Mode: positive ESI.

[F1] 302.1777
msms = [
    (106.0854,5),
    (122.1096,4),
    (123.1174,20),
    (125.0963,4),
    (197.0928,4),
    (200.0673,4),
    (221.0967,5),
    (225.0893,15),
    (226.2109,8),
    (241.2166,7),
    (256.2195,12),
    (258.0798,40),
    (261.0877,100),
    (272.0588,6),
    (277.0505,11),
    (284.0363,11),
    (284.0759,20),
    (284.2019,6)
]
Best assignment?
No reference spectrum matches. No formula scored well. Fragments with one fitting formula: 123.1174 C9H15+, 106.0854 C4H12NO2+. Elutes at 1203 s.

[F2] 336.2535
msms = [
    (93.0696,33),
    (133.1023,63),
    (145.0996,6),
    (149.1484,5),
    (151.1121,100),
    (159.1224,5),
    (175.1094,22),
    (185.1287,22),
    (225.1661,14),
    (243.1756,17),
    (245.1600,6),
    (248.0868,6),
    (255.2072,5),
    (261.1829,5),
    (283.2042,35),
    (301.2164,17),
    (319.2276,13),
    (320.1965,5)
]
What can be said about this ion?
C20H34NO3+; most likely C20H30O3 as [M+NH4]+. No structure assigned. Elutes at 1203 s.
Assigned peaks: m/z 93.0696 C7H9+ | m/z 133.1023 C10H13+ | m/z 151.1121 C10H15O+ (loss of C10H19NO2) | m/z 225.1661 C17H21+ (loss of C3H13NO3) | m/z 243.1756 C17H23O+ (loss of C3H11NO2) | m/z 261.1829 C17H25O2+ (loss of C3H9NO) | m/z 283.2042 C20H27O+ (loss of 2 H2O + NH3) | m/z 301.2164 C20H29O2+ (loss of H2O + NH3) | m/z 319.2276 C20H31O3+ (loss of NH3)

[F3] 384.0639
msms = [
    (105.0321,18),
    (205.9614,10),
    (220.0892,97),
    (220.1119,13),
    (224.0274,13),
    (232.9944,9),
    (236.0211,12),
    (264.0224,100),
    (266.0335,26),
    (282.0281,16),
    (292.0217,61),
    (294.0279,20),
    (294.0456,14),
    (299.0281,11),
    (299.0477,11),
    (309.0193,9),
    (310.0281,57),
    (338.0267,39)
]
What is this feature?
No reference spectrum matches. Ranked ion formulas (unconfirmed): C18H14N3O5S+ (score 0.30, explains 97%); C15H15FN3O6S+ (score 0.13, explains 100%). Elutes at 1204 s.

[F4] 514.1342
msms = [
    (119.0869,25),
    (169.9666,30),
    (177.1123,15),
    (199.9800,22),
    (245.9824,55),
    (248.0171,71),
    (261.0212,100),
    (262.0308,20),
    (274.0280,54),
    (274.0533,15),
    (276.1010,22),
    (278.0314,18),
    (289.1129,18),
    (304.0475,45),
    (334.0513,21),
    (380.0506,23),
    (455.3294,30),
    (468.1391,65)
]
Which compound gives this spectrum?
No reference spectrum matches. Ranked ion formulas (unconfirmed): C25H24NO11+ (score 0.24, explains 87%). Elutes at 1211 s.

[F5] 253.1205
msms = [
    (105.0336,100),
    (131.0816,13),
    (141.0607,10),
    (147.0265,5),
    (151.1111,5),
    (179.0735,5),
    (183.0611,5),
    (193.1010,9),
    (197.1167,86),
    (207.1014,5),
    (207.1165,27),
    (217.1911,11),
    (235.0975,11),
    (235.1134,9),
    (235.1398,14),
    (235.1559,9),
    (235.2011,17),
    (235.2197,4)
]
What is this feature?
Ion formula probably C17H17O2+. A better scan would help confirm this. Elutes at 1211 s.

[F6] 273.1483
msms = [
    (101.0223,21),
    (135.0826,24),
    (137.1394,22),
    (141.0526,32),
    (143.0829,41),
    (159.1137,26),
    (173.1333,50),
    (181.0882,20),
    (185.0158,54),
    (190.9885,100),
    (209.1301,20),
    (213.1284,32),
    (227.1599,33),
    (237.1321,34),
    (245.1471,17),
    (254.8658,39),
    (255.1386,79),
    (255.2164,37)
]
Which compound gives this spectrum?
Ion formula probably C17H21O3+. Elutes at 1212 s.

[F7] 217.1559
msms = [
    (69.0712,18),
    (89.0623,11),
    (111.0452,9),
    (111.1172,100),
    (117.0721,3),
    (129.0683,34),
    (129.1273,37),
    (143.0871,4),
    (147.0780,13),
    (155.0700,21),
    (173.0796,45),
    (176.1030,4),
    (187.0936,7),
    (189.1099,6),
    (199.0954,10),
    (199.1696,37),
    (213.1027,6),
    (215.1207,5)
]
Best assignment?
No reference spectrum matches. No formula scored well. Fragments with one fitting formula: 111.1172 C8H15+, 69.0712 C5H9+. Elutes at 1213 s.

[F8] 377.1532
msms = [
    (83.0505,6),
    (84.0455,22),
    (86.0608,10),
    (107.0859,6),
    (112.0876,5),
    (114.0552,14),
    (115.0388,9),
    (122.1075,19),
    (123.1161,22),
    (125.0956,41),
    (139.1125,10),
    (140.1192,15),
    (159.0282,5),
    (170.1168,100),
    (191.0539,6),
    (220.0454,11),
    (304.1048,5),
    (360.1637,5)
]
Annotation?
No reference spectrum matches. Ranked ion formulas (unconfirmed): C19H25N2O4S+ (score 0.45, explains 91%); C15H25N2O9+ (score 0.15, explains 91%). Fragments with one fitting formula: 86.0608 C4H8NO+, 84.0455 C4H6NO+. Possible markers: 84.0455 (glutamate or glutamine fragment). Elutes at 1213 s.

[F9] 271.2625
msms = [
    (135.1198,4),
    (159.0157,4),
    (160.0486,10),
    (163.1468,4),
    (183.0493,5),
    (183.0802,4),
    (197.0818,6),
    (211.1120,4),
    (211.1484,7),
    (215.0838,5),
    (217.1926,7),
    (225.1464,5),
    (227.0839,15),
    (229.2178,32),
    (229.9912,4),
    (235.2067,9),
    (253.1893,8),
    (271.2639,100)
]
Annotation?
Ion formula probably C17H35O2+. Elutes at 1215 s.

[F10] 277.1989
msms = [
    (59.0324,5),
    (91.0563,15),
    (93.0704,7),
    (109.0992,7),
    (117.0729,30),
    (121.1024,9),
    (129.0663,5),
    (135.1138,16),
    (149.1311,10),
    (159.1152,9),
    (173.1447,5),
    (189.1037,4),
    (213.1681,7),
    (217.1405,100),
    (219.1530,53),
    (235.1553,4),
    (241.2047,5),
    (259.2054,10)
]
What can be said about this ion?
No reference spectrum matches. No formula scored well. Fragments with one fitting formula: 121.1024 C9H13+, 93.0704 C7H9+. Elutes at 1215 s.

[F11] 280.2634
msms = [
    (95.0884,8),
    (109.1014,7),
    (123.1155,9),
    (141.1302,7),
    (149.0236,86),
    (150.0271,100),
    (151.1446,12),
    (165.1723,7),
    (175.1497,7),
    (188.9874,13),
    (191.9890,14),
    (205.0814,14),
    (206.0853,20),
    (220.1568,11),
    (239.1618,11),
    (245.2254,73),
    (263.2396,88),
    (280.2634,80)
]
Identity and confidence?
Ion formula probably C18H34NO+. Elutes at 1216 s.

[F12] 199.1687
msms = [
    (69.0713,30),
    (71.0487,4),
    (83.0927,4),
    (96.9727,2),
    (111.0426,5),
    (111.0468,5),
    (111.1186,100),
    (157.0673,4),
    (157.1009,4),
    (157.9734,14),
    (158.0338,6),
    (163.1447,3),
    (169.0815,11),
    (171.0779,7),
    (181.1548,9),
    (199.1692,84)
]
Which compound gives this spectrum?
The ion is C12H23O2+. A better scan would help confirm this. Elutes at 1219 s.
Assigned peaks: m/z 69.0713 C5H9+ (loss of C7H14O2) | m/z 111.1186 C8H15+ (loss of C4H8O2) | m/z 199.1692 C12H23O2+ precursor

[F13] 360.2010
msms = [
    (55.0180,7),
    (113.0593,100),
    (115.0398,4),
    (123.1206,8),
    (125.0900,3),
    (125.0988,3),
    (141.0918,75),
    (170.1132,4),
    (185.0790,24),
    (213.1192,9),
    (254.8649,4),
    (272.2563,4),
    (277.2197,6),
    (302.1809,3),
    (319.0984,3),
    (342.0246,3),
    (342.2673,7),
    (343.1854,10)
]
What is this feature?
C17H30NO7+; most likely C17H26O7 as [M+NH4]+. No structure assigned. A better scan would help confirm this. Elutes at 1219 s.
Assigned peaks: m/z 55.0180 C3H3O+ | m/z 113.0593 C6H9O2+ | m/z 141.0918 C8H13O2+

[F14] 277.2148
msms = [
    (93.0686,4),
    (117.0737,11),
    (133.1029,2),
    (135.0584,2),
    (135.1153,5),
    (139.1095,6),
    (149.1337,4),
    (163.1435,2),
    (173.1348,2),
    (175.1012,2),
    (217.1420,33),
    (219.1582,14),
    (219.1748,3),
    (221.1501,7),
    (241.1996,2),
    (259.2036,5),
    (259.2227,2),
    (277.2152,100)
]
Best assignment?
The ion is C18H29O2+. A better scan would help confirm this. Elutes at 1220 s.

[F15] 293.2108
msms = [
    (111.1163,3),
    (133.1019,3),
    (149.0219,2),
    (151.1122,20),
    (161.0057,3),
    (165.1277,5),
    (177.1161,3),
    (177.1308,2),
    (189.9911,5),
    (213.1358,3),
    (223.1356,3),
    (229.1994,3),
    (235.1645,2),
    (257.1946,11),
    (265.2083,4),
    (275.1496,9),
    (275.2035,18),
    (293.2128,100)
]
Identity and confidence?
C18H29O3+; most likely C18H28O3 as [M+H]+. No structure assigned. Elutes at 1220 s.
Assigned peaks: m/z 111.1163 C8H15+ (loss of C10H14O3) | m/z 133.1019 C10H13+ (loss of C8H16O3) | m/z 151.1122 C10H15O+ (loss of C8H14O2) | m/z 165.1277 C11H17O+ (loss of C7H12O2) | m/z 223.1356 C13H19O3+ (loss of C5H10) | m/z 275.2035 C18H27O2+ (loss of H2O) | m/z 293.2128 C18H29O3+ precursor

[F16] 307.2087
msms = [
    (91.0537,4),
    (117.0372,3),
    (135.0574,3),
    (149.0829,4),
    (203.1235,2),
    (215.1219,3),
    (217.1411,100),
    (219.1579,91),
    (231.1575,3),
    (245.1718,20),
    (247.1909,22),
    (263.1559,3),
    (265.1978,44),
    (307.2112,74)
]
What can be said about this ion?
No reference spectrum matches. No formula scored well. Neutral losses: C2H2O to 265.1978, C2H4O2 to 247.1909. Elutes at 1220 s.

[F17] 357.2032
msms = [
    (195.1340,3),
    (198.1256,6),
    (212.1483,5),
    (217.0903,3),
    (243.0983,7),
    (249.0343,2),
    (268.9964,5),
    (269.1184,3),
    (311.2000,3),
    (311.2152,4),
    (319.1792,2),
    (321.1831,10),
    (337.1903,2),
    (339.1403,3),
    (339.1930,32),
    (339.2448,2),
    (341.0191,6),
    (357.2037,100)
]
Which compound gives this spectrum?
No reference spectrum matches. Ranked ion formulas (unconfirmed): C17H29N2O6+ (score 0.52, explains 45%). The first would be C17H28N2O6 as [M+H]+. If C17H29N2O6+: main product ions: 339.1930 C17H27N2O5+, 321.1831 C17H25N2O4+, 311.2000 C16H27N2O4+, 243.0983 C10H15N2O5+, 195.1340 C7H19N2O4+. Neutral losses: H2O to 339.1930, 2 H2O to 321.1831. Elutes at 1221 s.

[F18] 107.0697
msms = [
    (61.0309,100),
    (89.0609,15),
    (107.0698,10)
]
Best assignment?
C4H11O3+; most likely C4H10O3 as [M+H]+. No structure assigned. Some main peaks are unassigned, so the spectrum may be mixed. Elutes at 1222 s.

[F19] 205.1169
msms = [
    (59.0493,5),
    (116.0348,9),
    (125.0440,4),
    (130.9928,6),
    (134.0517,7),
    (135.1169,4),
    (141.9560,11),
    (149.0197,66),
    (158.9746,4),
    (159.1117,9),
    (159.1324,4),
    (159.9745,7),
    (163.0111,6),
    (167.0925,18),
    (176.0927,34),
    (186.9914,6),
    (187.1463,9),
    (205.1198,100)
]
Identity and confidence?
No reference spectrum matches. No formula scored well. Neutral losses: CH2O2 to 159.1117. Fragments with one fitting formula: 59.0493 C3H7O+. Elutes at 1222 s.

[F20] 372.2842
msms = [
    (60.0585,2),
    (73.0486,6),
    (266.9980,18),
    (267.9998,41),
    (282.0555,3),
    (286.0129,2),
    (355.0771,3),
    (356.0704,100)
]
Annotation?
Ion formula probably C19H38N3O4+. Some main peaks are unassigned, so the spectrum may be mixed. Elutes at 1222 s.

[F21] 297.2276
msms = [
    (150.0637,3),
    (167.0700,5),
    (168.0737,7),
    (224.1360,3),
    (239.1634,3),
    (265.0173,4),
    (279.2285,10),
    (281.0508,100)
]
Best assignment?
Likely siloxane background ion. Elutes at 1223 s.

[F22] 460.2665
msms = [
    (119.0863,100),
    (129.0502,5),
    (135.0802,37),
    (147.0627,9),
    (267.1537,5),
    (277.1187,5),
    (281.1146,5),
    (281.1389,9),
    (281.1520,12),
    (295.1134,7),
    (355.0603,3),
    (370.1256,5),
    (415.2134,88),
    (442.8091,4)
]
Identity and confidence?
Ion formula probably C26H38NO6+. Elutes at 1225 s.
Assigned peaks: m/z 119.0863 C9H11+ | m/z 135.0802 C9H11O+ | m/z 281.1389 C15H21O5+ (loss of C11H17NO) | m/z 281.1520 C19H21O2+ (loss of C7H17NO4) | m/z 415.2134 C24H31O6+ (loss of C2H7N)

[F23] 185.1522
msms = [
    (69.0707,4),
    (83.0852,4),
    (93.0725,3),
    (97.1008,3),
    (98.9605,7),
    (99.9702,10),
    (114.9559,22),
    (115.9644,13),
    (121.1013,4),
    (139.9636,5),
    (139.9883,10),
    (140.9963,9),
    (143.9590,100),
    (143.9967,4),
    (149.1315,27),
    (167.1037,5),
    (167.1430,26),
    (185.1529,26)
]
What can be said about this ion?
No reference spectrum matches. No formula scored well. Neutral losses: H2O to 167.1430, 2 H2O to 149.1315. Elutes at 1226 s.

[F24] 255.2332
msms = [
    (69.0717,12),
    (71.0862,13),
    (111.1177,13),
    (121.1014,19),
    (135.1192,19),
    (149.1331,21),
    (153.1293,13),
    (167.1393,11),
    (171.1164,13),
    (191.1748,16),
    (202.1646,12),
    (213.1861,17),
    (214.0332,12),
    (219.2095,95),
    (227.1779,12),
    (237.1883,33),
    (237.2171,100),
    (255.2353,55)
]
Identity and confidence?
C16H31O2+; most likely C16H30O2 as [M+H]+. No structure assigned. Elutes at 1228 s.

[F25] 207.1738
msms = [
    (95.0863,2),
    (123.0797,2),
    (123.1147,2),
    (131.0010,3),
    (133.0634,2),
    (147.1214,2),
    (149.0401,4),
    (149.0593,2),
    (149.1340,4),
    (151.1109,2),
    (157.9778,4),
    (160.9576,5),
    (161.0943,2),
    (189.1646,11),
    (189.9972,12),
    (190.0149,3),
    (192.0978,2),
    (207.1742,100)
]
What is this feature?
Ion formula probably C14H23O+. Elutes at 1231 s.

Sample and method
Mass spectrometer: TripleTOF 5600
Preparation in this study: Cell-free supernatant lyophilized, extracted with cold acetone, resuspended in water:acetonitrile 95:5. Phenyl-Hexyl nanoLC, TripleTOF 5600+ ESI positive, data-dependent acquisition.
Run type: pooled QC
Method: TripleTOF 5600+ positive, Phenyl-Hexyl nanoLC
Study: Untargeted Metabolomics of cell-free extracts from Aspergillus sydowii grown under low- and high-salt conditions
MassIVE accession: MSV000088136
